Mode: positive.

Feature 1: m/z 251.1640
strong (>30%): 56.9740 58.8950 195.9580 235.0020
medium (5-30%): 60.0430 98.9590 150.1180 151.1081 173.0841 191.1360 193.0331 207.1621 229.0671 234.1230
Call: Ion formula probably C15H23O3+. This ion alone may not settle the call. Some main peaks are unassigned, so the spectrum may be mixed. It comes off at 3.8 min.

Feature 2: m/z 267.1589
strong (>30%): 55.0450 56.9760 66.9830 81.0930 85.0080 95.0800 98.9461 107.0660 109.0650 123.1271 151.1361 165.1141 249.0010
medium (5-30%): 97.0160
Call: Ion formula probably C15H23O4+. Some main peaks are unassigned, so the spectrum may be mixed. It comes off at 3.8 min.

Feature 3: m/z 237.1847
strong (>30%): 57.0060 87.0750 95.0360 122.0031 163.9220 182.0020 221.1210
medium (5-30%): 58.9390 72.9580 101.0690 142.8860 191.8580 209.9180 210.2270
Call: Ion formula probably C15H25O2+. A better scan would help confirm this. Some main peaks are unassigned, so the spectrum may be mixed. It comes off at 3.8 min.

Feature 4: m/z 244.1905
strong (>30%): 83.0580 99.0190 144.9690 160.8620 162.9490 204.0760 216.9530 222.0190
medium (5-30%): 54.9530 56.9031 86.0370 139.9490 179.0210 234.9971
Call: Ion formula probably C13H26NO3+. Some main peaks are unassigned, so the spectrum may be mixed. It comes off at 3.8 min.

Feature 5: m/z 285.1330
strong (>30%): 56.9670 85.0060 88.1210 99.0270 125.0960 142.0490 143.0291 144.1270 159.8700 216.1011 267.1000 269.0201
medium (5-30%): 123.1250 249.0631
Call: Not annotated. It comes off at 3.8 min.

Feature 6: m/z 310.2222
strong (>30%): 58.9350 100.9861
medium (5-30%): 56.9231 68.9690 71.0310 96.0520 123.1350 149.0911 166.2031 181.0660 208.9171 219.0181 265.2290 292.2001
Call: Unknown. It comes off at 3.9 min.

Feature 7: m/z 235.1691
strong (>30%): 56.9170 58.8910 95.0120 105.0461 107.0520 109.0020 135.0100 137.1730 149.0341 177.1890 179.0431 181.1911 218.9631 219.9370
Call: Ion formula probably C15H23O2+. Some main peaks are unassigned, so the spectrum may be mixed. It comes off at 3.8 min.

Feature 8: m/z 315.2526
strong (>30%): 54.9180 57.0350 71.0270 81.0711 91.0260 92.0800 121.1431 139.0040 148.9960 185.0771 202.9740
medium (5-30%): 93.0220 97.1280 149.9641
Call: Ion formula probably C18H35O4+. A better scan would help confirm this. Some main peaks are unassigned, so the spectrum may be mixed. It comes off at 3.8 min.

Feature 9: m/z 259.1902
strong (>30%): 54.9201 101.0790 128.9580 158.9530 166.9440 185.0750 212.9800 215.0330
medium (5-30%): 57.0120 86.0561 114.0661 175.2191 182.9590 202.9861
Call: Unknown. It comes off at 3.8 min.

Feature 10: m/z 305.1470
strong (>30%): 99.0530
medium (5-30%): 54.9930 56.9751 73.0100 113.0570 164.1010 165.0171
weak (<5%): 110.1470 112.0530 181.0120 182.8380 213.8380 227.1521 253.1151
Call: Ion formula probably C14H22N2NaO4+. This ion alone may not settle the call. Confidence 0.72. It comes off at 3.8 min.
Peaks:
  227.1521 = C13H20N2Na+
  165.0171 = C8H5O4+
  113.0570 = C4H10NaO2+
  99.0530 = C2H8N2NaO+

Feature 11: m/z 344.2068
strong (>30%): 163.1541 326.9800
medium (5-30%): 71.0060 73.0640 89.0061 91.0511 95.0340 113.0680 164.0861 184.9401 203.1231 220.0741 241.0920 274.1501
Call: Unassigned. It comes off at 3.9 min.

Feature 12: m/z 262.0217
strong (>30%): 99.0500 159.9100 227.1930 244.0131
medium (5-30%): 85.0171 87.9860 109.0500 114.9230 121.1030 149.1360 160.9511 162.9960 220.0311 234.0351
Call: Not annotated. It comes off at 3.8 min.

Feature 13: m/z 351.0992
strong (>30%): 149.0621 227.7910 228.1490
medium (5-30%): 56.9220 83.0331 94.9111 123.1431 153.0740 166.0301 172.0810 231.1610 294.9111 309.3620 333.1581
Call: Not annotated. It comes off at 3.9 min.

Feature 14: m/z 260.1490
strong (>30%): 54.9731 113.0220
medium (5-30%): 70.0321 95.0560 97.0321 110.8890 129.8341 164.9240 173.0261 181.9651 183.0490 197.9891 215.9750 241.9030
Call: Ion formula probably C12H22NO5+. A better scan would help confirm this. Confidence 0.77. It comes off at 3.8 min.
Peaks:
  113.0220 = C5H5O3+

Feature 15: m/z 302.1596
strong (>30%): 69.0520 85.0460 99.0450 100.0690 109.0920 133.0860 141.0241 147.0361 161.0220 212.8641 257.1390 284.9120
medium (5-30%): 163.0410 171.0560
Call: Composition C14H24NO6+; not identified further. A better scan would help confirm this. Some main peaks are unassigned, so the spectrum may be mixed. It comes off at 3.8 min.

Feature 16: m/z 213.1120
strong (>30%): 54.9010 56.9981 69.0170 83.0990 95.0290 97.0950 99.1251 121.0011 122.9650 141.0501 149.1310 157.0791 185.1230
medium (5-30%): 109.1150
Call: Ion formula probably C11H17O4+. This ion alone may not settle the call. Some main peaks are unassigned, so the spectrum may be mixed. It comes off at 3.8 min.

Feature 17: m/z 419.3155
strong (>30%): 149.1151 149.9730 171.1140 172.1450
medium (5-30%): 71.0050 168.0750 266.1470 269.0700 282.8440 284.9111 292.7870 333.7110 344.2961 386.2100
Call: Ion formula probably C26H43O4+. Some main peaks are unassigned, so the spectrum may be mixed. It comes off at 3.8 min.

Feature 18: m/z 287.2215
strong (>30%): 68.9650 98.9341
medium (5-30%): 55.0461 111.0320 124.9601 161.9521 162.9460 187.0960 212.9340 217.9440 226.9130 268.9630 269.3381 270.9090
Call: Ion formula probably C16H31O4+. Some main peaks are unassigned, so the spectrum may be mixed. It comes off at 3.8 min.

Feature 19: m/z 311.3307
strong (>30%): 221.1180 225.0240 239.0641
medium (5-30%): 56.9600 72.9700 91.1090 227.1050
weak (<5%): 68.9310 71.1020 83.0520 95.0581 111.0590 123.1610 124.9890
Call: Reads as siloxane background ion. A better scan would help confirm this. Confidence 0.93. It comes off at 3.8 min.

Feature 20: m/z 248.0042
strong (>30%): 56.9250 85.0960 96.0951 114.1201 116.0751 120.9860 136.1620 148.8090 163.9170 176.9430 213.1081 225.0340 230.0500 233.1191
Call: No confident match or formula. It comes off at 3.8 min.

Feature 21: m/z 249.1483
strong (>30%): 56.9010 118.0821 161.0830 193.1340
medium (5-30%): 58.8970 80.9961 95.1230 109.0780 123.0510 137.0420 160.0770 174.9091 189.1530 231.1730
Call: Ion formula probably C15H21O3+. This ion alone may not settle the call. Some main peaks are unassigned, so the spectrum may be mixed. It comes off at 3.8 min.

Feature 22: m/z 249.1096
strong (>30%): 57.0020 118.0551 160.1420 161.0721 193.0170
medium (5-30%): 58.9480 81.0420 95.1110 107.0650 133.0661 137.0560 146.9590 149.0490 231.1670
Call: Ion formula probably C12H18NaO4+. This ion alone may not settle the call. Some main peaks are unassigned, so the spectrum may be mixed. It comes off at 3.8 min.

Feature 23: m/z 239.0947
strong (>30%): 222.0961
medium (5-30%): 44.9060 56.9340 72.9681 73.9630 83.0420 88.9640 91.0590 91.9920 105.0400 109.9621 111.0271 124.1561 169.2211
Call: No annotation. It comes off at 3.8 min.

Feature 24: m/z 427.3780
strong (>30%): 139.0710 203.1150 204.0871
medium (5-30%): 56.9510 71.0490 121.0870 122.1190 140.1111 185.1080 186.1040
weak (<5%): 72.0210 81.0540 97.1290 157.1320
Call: Composition C26H51O4+; not identified further. A better scan would help confirm this. Some main peaks are unassigned, so the spectrum may be mixed. It comes off at 3.8 min.

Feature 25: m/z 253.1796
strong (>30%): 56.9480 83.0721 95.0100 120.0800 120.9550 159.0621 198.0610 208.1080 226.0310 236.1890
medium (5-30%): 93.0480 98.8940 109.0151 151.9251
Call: No annotation. It comes off at 3.8 min.

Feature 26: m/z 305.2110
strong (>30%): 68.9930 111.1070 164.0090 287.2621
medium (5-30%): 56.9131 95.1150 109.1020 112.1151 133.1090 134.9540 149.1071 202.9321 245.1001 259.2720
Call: Ion formula probably C19H29O3+. A better scan would help confirm this. Some main peaks are unassigned, so the spectrum may be mixed. It comes off at 3.8 min.

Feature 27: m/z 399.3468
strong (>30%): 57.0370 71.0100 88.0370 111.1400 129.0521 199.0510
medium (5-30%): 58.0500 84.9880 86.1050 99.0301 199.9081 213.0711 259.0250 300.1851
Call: Ion formula probably C24H47O4+. A better scan would help confirm this. Some main peaks are unassigned, so the spectrum may be mixed. It comes off at 3.9 min.

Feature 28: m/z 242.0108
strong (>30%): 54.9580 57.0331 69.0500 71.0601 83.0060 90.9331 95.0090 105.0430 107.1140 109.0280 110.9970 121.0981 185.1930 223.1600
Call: Unassigned. It comes off at 3.8 min.

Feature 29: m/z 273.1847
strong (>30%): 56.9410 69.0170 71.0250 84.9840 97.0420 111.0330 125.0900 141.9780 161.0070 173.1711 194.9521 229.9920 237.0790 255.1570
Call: No annotation. It comes off at 3.9 min.

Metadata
Organism or sample type: Homo sapiens
MS platform: Orbitrap Eclipse
Method: MS/MS in quadrupole linear ion trap
Material: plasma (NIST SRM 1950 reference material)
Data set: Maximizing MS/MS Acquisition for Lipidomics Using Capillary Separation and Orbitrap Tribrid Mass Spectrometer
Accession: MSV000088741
